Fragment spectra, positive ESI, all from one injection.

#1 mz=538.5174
strong (>30%): 282.2788 [C18H36NO+]
medium (5-30%): 254.2467 [C16H32NO+] 264.2656 520.5046
weak (<5%): 252.2701
Identity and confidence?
A weak lead: Cer 34:1;O2, C34H67NO3, [M+H]+. Retention 452 s.

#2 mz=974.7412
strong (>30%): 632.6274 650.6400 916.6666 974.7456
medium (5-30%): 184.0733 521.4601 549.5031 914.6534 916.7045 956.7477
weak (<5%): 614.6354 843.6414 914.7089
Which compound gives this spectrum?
Best ion formula, uncertain: C54H102NO13+. The selected precursor is its M+2 isotope peak. Retention 471 s.

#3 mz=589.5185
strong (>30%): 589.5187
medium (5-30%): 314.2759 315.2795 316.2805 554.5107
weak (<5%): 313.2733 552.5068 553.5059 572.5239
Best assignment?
Best ion formula, uncertain: C38H69O4+. This ion alone may not settle the call. Retention 472 s.

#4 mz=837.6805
strong (>30%): 837.6787 [precursor]
medium (5-30%): 654.6130 778.6061 [C44H86NNaO6P+ loss of C3H9N]
weak (<5%): 657.6418 696.6024 819.6891
What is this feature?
Ion C47H95N2NaO6P+, likely [M+Na]+ of C47H95N2O6P; structure open. Retention 476 s.

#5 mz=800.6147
strong (>30%): 659.5947 [C43H79O4+ loss of C2H8NO4P]
medium (5-30%): 184.0729 [C5H15NO4P+]
What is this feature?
Composition C45H87NO8P+; not identified further. Likely class: Glycerophospholipids. Retention 478 s.

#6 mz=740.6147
strong (>30%): 705.5789 [C47H77O4+ loss of H2O + NH3] 723.5881 [C47H79O5+ loss of NH3] 740.6146 [precursor]
medium (5-30%): 339.2889 [C21H39O3+] 367.3171 599.4988
weak (<5%): 341.2795 365.2971 365.3149 389.3052 413.3057 [C27H41O3+] 415.3246 419.3588 441.3322 443.3416 467.3616 653.5301 658.5333
What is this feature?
Ion C47H82NO5+, likely [M+NH4]+ of C47H78O5; structure open. Likely class: Glycerolipids. Retention 498 s.

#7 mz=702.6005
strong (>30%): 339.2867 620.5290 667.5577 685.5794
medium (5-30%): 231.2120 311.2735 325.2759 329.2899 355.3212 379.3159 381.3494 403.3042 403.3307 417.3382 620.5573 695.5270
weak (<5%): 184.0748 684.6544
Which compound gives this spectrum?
Best ion formula, uncertain: C42H81NNaO5+. This ion alone may not settle the call. Retention 501 s.

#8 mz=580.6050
strong (>30%): 562.5928 [C38H76NO+ loss of H2O] 580.6010 [precursor]
medium (5-30%): 240.2678 [C16H34N+] 268.2996 [C18H38N+] 301.1382 302.1443 312.3286
weak (<5%): 258.2811 281.2473 [C18H33O2+] 286.3118 [C18H40NO+] 340.3605 517.4543 517.4745 563.4999 563.5828
Identity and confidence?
Best ion formula, uncertain: C38H78NO2+. This scan alone may not settle the call. Retention 510 s.
Ranked candidates for C38H77NO2 [M+H]+: N-(1-hydroxyoctadecan-2-yl)icosanamide, CCCCCCCCCCCCCCCCCCCC(=O)NC(CO)CCCCCCCCCCCCCCCC 0.18; N-[(2S,3R)-3-hydroxyoctadecan-2-yl]icosanamide, CCCCCCCCCCCCCCCCCCCC(=O)NC(C)C(O)CCCCCCCCCCCCCCC 0.05; none of these 0.77

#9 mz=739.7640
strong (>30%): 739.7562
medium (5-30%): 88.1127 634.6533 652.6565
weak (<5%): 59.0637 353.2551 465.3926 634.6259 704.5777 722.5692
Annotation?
Small ions: 88.1127 C5H14N+. Candidate ion formulas, none certain: C47H99N2O3+ (score 0.22, explains 48%). Retention 544 s.

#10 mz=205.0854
strong (>30%): 149.0231 [C8H5O3+ loss of C4H8]
medium (5-30%): 121.0286 [C7H5O2+ loss of C5H8O] 163.9671 205.0860 [precursor]
weak (<5%): 93.0349
Best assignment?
Likely Monobutyl phthalate, CCCCOC(=O)c1ccccc1C(=O)O or a close isomer (C12H14O4, [M+H-H2O]+). Likely class: Benzene and substituted derivatives. Retention 546 s.
Ranked candidates for C12H14O4 [M+H-H2O]+: Monobutyl phthalate, CCCCOC(=O)c1ccccc1C(=O)O 0.40; none of these 0.60

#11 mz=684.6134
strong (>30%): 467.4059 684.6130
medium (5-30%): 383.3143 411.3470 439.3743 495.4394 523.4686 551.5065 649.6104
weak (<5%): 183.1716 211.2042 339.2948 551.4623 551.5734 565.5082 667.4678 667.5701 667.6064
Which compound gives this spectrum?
Composition C41H82NO6+; not identified further. This scan alone may not settle the call. Retention 548 s.

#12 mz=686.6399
strong (>30%): 686.6395 [precursor]
medium (5-30%): 369.3489 387.3606 [C25H48NaO+] 391.2833 651.6014
weak (<5%): 149.0234 167.0353 205.0855 279.1571 668.6224 668.6555 669.5891 669.6183 [C43H82NaO3+ loss of NH3] 684.4213
Identity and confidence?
Probably Cer 43:1;O2, C43H85NO3, as [M+Na]+. This ion alone may not settle the call. Retention 548 s.

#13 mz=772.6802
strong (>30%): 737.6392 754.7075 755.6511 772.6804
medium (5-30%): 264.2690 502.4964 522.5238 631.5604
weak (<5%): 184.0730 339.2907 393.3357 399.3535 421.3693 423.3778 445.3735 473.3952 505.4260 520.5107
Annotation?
Composition C49H90NO5+; not identified further. Retention 553 s.

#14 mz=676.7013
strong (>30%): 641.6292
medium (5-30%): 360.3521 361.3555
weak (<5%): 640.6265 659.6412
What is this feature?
Reads as inorganic or metal-containing ion. Retention 556 s.

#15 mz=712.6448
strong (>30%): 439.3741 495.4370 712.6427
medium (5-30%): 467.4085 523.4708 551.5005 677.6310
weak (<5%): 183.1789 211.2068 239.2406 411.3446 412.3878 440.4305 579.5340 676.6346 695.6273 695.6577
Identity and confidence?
Best ion formula, uncertain: C43H86NO6+. This scan alone may not settle the call. Retention 569 s.

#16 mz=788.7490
strong (>30%): 517.4241 519.4390 [C33H59O4+] 521.4545 [C33H61O4+] 545.4543
medium (5-30%): 184.0731 [C9H12O4+•] 465.3917 [C29H53O4+] 489.3908 491.4071 [C31H55O4+] 543.4432 547.4698 [C35H63O4+] 571.4668 573.4859 770.7344 [C51H96NO3+ loss of H2O] 771.6511
weak (<5%): 233.1891 311.2583 [C19H35O3+] 467.4063 493.4259 [C31H57O4+]
What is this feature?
Best ion formula, uncertain: C51H98NO4+. Retention 572 s.

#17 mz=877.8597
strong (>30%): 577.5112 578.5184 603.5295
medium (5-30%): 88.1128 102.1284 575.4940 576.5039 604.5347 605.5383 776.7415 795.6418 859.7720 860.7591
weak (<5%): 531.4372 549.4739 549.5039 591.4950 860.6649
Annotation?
Small ions: 102.1284 C6H16N+, 88.1128 C5H14N+. Retention 573 s.

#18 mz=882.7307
strong (>30%): 197.0802 [C10H13O4+] 882.7302 [precursor]
medium (5-30%): 681.6303 [C50H81+] 865.7041 [C59H93O4+ loss of NH3]
weak (<5%): 149.1318 [C11H17+] 163.1470 203.1782 237.1109 [C13H17O4+]
What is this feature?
Ion C59H96NO4+, likely [M+NH4]+ of C59H92O4; structure open. Retention 575 s.
Ranked candidates for C59H92O4 [M+NH4]+: Ubiquinol, COc1c(O)c(C)c(CC=C(C)CCC=C(C)CCC=C(C)CCC=C(C)CCC=C(C)CCC=C(C)CCC=C(C)CCC=C(C)CCC=C(C)CCC=C(C)C)c(O)c1OC 0.45; COc1c(O)c(C)c2c(c1OC)OC(C)(CCC=C(C)CCC=C(C)CCC=C(C)CCC=C(C)CCC=C(C)CCC=C(C)CCC=C(C)CCC=C(C)CCC=C(C)C)CC2 0.12; none of these 0.43

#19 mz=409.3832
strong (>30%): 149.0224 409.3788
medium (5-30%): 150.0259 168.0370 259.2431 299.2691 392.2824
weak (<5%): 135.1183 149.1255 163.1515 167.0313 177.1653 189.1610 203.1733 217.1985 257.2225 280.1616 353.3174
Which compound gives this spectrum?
No confident match or formula. Retention 581 s.

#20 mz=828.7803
strong (>30%): 522.5218 [C34H68NO2+] 559.4673 573.4862 [C37H65O4+] 810.7667 [C54H100NO3+ loss of H2O]
medium (5-30%): 264.2675 [C18H34N+] 505.4229 [C32H57O4+] 507.4381 [C32H59O4+] 519.4385 [C33H59O4+] 529.4215 531.4383 [C34H59O4+] 540.5324 [C34H70NO3+] 545.4537 [C35H61O4+] 557.4529 561.4875 [C36H65O4+] 575.5025 [C37H67O4+] 585.4843 587.5015 [C38H67O4+] 811.6788
Annotation?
Ion C54H102NO4+, likely [M+H]+ of C54H101NO4; structure open. Retention 582 s.
Ranked candidates for C54H101NO4 [M+H]+: CCCCCCCCC=CCCCCCCCC(=O)NC(COC(=O)CCCCCCCC=CCCCCCCCC)C(O)C=CCCCCCCCCCCCCC 0.10; none of these 0.90

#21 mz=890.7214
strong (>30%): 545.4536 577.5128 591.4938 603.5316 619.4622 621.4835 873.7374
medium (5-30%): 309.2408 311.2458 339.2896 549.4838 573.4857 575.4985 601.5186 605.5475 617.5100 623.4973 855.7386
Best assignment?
Composition C57H96NO6+; not identified further. This scan alone may not settle the call. Retention 585 s.

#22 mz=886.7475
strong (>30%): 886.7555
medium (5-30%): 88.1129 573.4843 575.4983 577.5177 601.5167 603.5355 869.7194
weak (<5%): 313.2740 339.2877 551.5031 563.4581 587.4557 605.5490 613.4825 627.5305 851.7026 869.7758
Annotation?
Losses from the precursor: NH3 to 869.7194. Small ions: 88.1129 C5H14N+. Retention 588 s.

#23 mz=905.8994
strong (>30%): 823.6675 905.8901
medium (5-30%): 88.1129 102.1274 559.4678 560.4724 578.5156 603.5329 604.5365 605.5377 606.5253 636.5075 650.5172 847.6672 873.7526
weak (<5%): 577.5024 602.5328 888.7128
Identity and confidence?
Small ions: 102.1274 C6H16N+, 88.1129 C5H14N+. Retention 591 s.

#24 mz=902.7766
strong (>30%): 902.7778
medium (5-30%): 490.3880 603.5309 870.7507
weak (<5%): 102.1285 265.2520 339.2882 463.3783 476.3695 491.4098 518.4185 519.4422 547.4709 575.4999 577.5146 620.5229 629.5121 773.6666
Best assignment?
Losses from the precursor: CH4O to 870.7507. Small ions: 102.1285 C6H16N+. Retention 593 s.

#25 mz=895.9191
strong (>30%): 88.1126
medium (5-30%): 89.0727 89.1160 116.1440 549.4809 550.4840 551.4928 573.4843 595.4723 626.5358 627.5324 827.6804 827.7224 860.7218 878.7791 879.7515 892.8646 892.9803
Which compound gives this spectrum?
Small ions: 116.1440 C7H18N+, 88.1126 C5H14N+. Retention 618 s.

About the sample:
Species: Homo sapiens
Run details: dose: 200 uM; method: positive mode QTOF; medium: delipidated serum DMEM; time: 24 hours; genotype: scrambled control; treatment: BSA-oleic acid; material: cells; strain: HuH-7_Lok
Dataset: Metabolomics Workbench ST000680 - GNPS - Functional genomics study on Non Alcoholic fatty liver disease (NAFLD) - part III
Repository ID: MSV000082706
